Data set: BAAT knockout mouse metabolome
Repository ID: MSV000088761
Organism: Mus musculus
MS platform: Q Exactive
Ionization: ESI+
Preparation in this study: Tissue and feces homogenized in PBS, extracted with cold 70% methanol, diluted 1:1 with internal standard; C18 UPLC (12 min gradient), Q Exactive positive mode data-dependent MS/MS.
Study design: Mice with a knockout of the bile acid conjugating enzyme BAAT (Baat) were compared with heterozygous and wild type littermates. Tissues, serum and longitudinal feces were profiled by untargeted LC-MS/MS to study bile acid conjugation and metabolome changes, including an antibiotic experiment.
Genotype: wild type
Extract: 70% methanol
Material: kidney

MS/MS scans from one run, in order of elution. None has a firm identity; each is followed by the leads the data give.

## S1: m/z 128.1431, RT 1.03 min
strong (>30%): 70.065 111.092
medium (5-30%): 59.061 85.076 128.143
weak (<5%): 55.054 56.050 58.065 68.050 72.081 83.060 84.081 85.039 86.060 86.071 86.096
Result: Likely formula C8H17N ([M+H]+, ion C8H18N+). Some main peaks are unassigned, so the spectrum may be mixed.

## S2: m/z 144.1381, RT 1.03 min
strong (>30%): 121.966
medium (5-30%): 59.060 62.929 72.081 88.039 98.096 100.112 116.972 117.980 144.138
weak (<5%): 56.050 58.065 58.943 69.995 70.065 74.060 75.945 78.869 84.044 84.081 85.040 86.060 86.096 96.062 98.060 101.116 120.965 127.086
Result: Likely formula C8H17NO ([M+H]+, ion C8H18NO+). Some main peaks are unassigned, so the spectrum may be mixed.

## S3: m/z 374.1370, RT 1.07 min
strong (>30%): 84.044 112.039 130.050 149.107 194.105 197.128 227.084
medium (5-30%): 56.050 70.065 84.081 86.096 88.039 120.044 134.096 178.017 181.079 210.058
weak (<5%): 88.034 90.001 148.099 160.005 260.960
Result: Low-mass fragments fit 149.107 C9H13N2+, 134.096 C9H12N+, 130.050 C5H8NO3+, 112.039 C5H6NO2+, 88.039 C3H6NO2+, 86.096 C5H12N+, 84.081 C5H10N+, 84.044 C4H6NO+, 70.065 C4H8N+, 56.050 C3H6N+. Ranked ion formulas (unconfirmed): C15H24N3O6S+, score 0.16. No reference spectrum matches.
